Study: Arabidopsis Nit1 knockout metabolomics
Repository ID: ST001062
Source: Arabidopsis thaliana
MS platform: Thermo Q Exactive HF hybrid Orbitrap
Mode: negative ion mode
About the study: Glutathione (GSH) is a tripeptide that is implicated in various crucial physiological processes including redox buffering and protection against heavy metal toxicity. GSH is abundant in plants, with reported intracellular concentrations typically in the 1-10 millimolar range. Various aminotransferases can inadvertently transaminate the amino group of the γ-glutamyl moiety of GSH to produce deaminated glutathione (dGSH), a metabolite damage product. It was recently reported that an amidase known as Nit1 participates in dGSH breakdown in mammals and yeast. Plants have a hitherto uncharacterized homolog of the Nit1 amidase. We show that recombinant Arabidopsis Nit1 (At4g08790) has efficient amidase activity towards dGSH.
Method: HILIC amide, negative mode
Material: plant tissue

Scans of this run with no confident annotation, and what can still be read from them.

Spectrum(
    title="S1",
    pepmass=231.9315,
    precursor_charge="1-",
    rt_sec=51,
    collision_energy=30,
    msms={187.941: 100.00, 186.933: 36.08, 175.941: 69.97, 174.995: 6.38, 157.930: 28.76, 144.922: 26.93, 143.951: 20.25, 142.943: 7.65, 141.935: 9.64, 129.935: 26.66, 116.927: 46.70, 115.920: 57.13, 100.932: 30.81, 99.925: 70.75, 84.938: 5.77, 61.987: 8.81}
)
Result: Likely inorganic or metal-containing ion.

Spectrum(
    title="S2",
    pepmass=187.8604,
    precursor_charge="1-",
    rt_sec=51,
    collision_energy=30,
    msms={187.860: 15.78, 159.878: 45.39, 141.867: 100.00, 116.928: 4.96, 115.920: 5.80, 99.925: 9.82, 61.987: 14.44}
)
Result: Likely inorganic or metal-containing ion.

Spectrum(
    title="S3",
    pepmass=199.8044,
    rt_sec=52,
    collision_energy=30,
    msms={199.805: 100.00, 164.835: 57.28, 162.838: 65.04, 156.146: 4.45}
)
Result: Likely inorganic or metal-containing ion. This scan alone may not settle the call.

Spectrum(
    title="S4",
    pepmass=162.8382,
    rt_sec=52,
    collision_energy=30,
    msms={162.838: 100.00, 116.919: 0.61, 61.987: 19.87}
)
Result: Likely inorganic or metal-containing ion. This scan alone may not settle the call.

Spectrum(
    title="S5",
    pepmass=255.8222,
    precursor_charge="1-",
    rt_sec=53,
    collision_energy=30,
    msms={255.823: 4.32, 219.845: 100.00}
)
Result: Likely inorganic or metal-containing ion. This scan alone may not settle the call.

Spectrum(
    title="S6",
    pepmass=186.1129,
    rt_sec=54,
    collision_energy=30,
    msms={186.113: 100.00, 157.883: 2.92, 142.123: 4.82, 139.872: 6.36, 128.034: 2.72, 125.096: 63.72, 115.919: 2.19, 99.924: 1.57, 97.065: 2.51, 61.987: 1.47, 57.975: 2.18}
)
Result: Fragments: 142.123 C8H16NO-, 125.096 C8H13O-. [M-H]- of C9H17NO3; best candidate, uncertain: 9-amino-9-oxononanoic acid, NC(=O)CCCCCCCC(=O)O.
Structure candidates for C9H17NO3 [M-H]-, most likely first: 9-amino-9-oxononanoic acid, NC(=O)CCCCCCCC(=O)O, p=59%; 3-(2-amino-2-oxoethyl)-5-methylhexanoic acid, CC(C)CC(CC(N)=O)CC(=O)O, p=4%; other, p=37%

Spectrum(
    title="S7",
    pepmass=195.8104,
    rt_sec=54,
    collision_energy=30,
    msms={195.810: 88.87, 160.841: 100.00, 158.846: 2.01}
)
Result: Likely inorganic or metal-containing ion.

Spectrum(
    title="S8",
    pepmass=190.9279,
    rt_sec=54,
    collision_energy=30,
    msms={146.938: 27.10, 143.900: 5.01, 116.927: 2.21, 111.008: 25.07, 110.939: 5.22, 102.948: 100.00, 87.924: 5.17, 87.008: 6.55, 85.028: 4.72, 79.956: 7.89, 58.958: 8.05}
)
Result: Likely inorganic or metal-containing ion.

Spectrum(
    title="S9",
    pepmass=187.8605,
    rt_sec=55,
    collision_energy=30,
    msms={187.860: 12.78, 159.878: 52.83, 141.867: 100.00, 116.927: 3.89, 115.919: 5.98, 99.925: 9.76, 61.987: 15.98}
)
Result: Likely inorganic or metal-containing ion.

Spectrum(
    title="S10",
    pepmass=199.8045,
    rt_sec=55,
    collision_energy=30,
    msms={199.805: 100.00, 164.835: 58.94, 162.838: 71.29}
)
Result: Likely inorganic or metal-containing ion. This scan alone may not settle the call.

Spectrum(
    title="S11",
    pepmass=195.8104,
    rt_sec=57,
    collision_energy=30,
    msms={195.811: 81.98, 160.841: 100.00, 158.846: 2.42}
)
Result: Likely inorganic or metal-containing ion.

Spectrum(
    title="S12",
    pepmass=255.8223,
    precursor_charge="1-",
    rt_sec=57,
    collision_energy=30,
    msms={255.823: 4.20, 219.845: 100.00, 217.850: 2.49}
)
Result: Likely inorganic or metal-containing ion. This scan alone may not settle the call.

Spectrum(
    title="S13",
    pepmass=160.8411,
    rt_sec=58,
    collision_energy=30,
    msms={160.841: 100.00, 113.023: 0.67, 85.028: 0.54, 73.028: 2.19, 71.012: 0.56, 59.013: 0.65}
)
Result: Likely inorganic or metal-containing ion. This scan alone may not settle the call.

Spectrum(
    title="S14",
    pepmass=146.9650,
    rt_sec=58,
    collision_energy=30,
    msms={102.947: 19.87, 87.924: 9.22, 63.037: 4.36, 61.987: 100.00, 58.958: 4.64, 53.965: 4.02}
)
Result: Likely inorganic or metal-containing ion. This scan alone may not settle the call.

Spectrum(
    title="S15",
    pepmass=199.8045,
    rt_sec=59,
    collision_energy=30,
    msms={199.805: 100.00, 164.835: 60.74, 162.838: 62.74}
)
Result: Likely inorganic or metal-containing ion. This scan alone may not settle the call.

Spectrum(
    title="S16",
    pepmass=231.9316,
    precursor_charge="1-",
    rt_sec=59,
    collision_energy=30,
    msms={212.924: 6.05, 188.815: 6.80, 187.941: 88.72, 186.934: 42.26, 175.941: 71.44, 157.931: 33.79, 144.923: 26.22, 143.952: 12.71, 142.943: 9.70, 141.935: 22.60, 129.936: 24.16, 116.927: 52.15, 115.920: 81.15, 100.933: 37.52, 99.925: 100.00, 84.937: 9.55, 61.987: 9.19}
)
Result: Likely inorganic or metal-containing ion.

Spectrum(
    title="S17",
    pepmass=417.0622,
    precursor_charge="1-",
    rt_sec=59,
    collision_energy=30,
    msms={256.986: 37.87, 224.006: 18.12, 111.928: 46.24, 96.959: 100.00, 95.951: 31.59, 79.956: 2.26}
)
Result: Likely inorganic or metal-containing ion.

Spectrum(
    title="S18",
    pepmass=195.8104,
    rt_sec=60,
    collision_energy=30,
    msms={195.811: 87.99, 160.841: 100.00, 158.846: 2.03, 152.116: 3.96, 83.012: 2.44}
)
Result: Likely inorganic or metal-containing ion.

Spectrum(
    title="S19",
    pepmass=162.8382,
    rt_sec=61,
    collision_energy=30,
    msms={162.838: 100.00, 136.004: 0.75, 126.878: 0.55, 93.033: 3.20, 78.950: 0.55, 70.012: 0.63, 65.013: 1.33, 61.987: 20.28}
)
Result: Likely inorganic or metal-containing ion.

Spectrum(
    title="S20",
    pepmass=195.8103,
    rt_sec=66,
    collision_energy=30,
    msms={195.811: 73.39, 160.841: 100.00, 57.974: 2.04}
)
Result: Likely inorganic or metal-containing ion. This scan alone may not settle the call.

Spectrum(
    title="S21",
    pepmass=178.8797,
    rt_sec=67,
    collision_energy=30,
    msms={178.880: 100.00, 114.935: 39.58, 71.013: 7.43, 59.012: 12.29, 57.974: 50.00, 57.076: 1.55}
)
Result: Likely inorganic or metal-containing ion. This scan alone may not settle the call.

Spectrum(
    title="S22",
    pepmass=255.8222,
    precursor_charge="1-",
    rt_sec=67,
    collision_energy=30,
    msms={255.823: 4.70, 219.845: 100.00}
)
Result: Likely inorganic or metal-containing ion. This scan alone may not settle the call.
